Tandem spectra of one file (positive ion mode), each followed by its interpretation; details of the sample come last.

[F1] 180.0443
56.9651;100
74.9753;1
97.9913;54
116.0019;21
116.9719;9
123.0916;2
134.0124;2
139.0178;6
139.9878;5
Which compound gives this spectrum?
Likely calcium adduct ion: CaC6H10N3O+. Retention 5.9 min.

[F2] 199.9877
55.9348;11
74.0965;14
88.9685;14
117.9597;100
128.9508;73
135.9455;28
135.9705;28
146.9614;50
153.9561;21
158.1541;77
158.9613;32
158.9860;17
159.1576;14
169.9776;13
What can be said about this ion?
Likely inorganic or metal-containing ion. Retention 6.0 min.

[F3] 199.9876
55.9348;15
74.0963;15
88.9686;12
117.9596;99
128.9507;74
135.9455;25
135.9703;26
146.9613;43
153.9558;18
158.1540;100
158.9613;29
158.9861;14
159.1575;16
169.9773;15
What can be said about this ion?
Likely inorganic or metal-containing ion. Retention 5.8 min.

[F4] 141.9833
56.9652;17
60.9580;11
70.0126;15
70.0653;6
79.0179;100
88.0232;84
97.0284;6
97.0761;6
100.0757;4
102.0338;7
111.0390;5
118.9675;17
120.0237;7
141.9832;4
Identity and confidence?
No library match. No formula scored well. By mass alone: 79.0179 C5H3O+. Retention 5.8 min.

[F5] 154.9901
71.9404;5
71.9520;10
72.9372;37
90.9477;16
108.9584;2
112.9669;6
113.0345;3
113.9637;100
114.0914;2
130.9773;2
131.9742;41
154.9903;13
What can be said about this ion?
Likely inorganic or metal-containing ion. Retention 5.8 min.

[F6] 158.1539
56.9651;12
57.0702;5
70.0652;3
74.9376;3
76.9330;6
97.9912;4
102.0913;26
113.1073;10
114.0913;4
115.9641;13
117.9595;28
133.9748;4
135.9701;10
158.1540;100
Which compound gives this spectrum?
Tentative composition C9H20NO+. This spectrum alone may not be enough to confirm it. Retention 5.9 min.

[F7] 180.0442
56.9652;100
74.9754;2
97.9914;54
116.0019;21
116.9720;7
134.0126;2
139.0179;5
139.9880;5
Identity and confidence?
Likely calcium adduct ion: CaC6H10N3O+. Retention 5.8 min.

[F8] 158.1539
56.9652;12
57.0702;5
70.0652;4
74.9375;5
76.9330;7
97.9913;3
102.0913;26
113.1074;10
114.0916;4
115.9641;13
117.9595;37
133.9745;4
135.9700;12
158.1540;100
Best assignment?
Tentative composition C9H20NO+. This spectrum alone may not be enough to confirm it. Retention 6.0 min.

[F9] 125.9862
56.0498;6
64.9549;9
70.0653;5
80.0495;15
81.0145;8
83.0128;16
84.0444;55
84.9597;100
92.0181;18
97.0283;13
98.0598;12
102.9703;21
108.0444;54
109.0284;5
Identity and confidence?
Likely inorganic or metal-containing ion. This scan alone may not settle the call. Retention 5.9 min.

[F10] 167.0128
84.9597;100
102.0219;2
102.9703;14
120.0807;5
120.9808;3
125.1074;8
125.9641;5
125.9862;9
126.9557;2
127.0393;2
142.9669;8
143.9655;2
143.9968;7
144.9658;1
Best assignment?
Likely inorganic or metal-containing ion. Retention 6.1 min.

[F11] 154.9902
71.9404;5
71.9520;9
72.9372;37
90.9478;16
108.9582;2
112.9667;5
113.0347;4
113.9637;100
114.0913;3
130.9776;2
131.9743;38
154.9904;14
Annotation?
Likely inorganic or metal-containing ion. Retention 6.0 min.

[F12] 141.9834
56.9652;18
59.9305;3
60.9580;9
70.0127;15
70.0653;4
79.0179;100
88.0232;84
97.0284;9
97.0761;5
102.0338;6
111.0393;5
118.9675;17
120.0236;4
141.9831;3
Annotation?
Likely inorganic or metal-containing ion. This scan alone may not settle the call. Retention 6.1 min.

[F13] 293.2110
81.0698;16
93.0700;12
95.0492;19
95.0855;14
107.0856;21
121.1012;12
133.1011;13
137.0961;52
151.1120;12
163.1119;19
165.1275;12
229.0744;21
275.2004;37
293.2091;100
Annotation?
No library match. No formula scored well. Mass differences fit H2O to 275.2004. By mass alone: 165.1275 C11H17O+, 163.1119 C11H15O+, 151.1120 C10H15O+, 137.0961 C9H13O+, 133.1011 C10H13+, 121.1012 C9H13+, 107.0856 C8H11+, 95.0855 C7H11+, 95.0492 C6H7O+, 93.0700 C7H9+, 81.0698 C6H9+. Retention 6.1 min.

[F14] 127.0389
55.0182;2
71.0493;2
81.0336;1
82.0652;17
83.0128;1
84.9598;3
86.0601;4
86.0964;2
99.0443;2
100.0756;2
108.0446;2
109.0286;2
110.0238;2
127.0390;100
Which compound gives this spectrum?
Composition C6H7O3+; not identified further. Retention 5.9 min.

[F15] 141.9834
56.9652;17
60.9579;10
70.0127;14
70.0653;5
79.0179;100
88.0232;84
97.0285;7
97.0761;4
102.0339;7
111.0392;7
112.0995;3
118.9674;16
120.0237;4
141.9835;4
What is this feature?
Likely inorganic or metal-containing ion. This scan alone may not settle the call. Retention 6.0 min.

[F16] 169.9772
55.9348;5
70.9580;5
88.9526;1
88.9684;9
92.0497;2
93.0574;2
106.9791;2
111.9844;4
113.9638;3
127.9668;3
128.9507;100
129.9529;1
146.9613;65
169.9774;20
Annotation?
Likely inorganic or metal-containing ion. Retention 6.0 min.

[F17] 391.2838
105.0699;13 C8H9+
133.1012;15 C10H13+
145.1012;12 C11H13+
147.1165;9 C11H15+
149.0233;9 C8H5O3+
159.1168;39 C12H15+
161.1321;11 C12H17+
199.1481;10 C15H19+
213.1634;11 C16H21+
337.2526;22 C24H33O+ (3 H2O lost)
351.1839;38
355.2628;100 C24H35O2+ (2 H2O lost)
356.2662;10
373.2741;20 C24H37O3+ (H2O lost)
Which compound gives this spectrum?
Likely formula C24H38O4 ([M+H]+, ion C24H39O4+). Class: Steroids and steroid derivatives. Retention 5.9 min.
Structure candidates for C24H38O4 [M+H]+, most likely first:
  3beta,6beta-Dihydroxychol-4-en-24-oic Acid, CC(CCC(=O)O)C1CCC2C3CC(O)C4=CC(O)CCC4(C)C3CCC12C, p=0.06
  3beta,7beta-Dihydroxychol-5-en-24-oic Acid, CC(CCC(=O)O)C1CCC2C3C(O)C=C4CC(O)CCC4(C)C3CCC12C, p=0.06
  other, p=0.88

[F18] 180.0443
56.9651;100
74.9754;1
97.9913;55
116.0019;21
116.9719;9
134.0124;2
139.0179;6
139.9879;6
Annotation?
Likely calcium adduct ion: CaC6H10N3O+. Retention 5.8 min.

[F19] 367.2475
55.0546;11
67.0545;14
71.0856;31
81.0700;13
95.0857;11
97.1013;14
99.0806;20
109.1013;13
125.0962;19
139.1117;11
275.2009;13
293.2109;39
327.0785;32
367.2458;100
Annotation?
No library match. No formula scored well. By mass alone: 139.1117 C9H15O+, 125.0962 C8H13O+, 109.1013 C8H13+, 99.0806 C6H11O+, 97.1013 C7H13+, 95.0857 C7H11+, 81.0700 C6H9+, 71.0856 C5H11+, 67.0545 C5H7+, 55.0546 C4H7+. Retention 6.0 min.

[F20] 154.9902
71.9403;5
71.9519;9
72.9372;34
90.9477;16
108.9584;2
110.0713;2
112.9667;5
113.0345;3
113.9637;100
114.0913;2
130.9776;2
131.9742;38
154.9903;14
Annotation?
Likely inorganic or metal-containing ion. Retention 6.2 min.

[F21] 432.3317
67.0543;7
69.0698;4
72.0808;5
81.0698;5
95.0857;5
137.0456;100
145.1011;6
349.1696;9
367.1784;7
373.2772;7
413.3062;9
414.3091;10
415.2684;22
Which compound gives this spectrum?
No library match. No formula scored well. By mass alone: 145.1011 C11H13+, 137.0456 C5H5N4O+, 95.0857 C7H11+, 81.0698 C6H9+, 67.0543 C5H7+. Retention 5.9 min.

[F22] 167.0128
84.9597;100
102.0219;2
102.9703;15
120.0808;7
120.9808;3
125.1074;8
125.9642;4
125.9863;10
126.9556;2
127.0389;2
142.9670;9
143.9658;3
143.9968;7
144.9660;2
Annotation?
Likely inorganic or metal-containing ion. Retention 6.0 min.

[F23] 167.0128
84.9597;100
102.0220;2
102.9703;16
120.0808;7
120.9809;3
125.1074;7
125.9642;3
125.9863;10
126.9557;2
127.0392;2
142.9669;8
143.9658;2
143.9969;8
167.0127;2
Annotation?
Likely inorganic or metal-containing ion. Retention 5.9 min.

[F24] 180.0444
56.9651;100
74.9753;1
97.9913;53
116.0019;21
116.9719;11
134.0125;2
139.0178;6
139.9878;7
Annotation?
Likely calcium adduct ion: CaC6H10N3O+. Retention 6.1 min.

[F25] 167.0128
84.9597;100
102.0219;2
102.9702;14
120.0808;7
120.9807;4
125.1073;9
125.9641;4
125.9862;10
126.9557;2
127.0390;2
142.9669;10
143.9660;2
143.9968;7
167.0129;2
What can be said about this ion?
Likely inorganic or metal-containing ion. Retention 6.2 min.

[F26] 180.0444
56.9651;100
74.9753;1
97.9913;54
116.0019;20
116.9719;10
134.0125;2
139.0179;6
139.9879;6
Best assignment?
Likely calcium adduct ion: CaC6H10N3O+. Retention 6.0 min.

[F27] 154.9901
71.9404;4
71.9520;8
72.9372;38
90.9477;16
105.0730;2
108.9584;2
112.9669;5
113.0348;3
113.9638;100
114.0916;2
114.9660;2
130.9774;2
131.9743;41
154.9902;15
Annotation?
Likely inorganic or metal-containing ion. Retention 5.7 min.

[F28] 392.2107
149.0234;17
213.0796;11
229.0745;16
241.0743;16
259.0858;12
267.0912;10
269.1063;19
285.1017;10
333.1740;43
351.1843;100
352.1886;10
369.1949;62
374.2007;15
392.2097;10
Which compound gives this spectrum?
Likely iron adduct ion: FeC18H37N2O2Na+. Retention 6.1 min.

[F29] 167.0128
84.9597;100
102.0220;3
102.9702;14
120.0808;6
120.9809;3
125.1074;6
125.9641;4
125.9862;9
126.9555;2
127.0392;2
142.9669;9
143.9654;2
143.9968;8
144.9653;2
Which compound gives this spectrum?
Likely inorganic or metal-containing ion. Retention 5.8 min.

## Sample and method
Organism listed for the study: Mammalia
MS platform: Q Exactive
Study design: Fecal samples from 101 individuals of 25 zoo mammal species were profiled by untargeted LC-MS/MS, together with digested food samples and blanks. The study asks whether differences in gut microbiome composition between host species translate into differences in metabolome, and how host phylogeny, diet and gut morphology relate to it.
Material: in vitro digested food
Extract: 50% methanol
Method: LC-MS/MS, Q Exactive, DDA
Dataset: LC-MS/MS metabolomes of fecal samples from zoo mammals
Keywords: Feces
MassIVE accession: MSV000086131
